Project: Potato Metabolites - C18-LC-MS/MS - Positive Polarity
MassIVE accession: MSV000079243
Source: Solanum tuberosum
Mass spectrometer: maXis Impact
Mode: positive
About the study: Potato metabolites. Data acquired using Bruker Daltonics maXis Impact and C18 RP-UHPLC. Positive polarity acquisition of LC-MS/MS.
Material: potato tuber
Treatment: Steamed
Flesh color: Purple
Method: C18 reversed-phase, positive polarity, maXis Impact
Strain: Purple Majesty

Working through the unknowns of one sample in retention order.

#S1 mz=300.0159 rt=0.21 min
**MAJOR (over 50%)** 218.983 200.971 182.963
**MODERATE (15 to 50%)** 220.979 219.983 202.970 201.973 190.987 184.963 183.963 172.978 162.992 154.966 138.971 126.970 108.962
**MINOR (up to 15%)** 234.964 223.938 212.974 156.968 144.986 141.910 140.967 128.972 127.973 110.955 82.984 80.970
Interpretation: Likely inorganic or metal-containing ion. (p = 0.65)

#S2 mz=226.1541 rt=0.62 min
**MAJOR (over 50%)** 209.128 [C11H17N2O2+] 154.073 [C7H10N2O2+•] 125.071 [C6H9N2O+]
**MODERATE (15 to 50%)** 210.131 181.134 112.076 [C6H10NO+]
**MINOR (up to 15%)** 226.154 [C11H20N3O2+ (precursor)] 182.141 155.070 153.064 148.958 148.037 142.085 [C7H12NO2+] 130.108 130.089 127.033 126.075 125.098 122.096 [C8H12N+] 115.089 112.032 110.068 108.079 106.065 [C7H8N+] 102.063 101.024 88.945 84.079
Interpretation: Tentative composition C11H20N3O2+. The call may need more than this one scan. (p = 0.70)

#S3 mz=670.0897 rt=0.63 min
**MAJOR (over 50%)** 152.056
**MODERATE (15 to 50%)** 307.034 145.048 136.059 97.030
**MINOR (up to 15%)** 622.024 540.038 419.276 403.064 375.995 366.072 362.026 346.051 325.108 275.052 242.069 208.073 194.068 177.099 177.015 165.055 [C9H9O3+] 160.078 153.057 135.031 130.049 [C5H8NO3+] 112.051 [C4H6N3O+] 86.036 85.032
Interpretation: Likely formula C19H25N7O16P2 ([M+H]+, ion C19H26N7O16P2+). (p = 0.74).
Candidates for C19H25N7O16P2 [M+H]+, with the chance of each: Nc1nc2c(ncn2C2OC(CO)C(OP(=O)(O)OCC3OC(n4ccc(=O)[nH]c4=O)C(O)C3OP(=O)(O)O)C2O)c(=O)[nH]1, p=21%; Nc1nc2c(ncn2C2OC(COP(=O)(O)OP(=O)(O)OCC3OC(n4ccc(=O)[nH]c4=O)C(O)C3O)C(O)C2O)c(=O)[nH]1, p=12%; Nc1nc2c(ncn2C2OC(COP(=O)(O)O)C(OP(=O)(O)OCC3OC(n4ccc(=O)[nH]c4=O)C(O)C3O)C2O)c(=O)[nH]1, p=12%; Nc1nc2c(ncn2C2OC(COP(=O)(O)O)C(O)C2OP(=O)(O)OCC2OC(n3ccc(=O)[nH]c3=O)C(O)C2O)c(=O)[nH]1, p=11%; Nc1nc2c(ncn2C2OC(COP(=O)(O)OC3C(CO)OC(n4ccc(=O)[nH]c4=O)C3O)C(OP(=O)(O)O)C2O)c(=O)[nH]1, p=6%; something else, p=38%
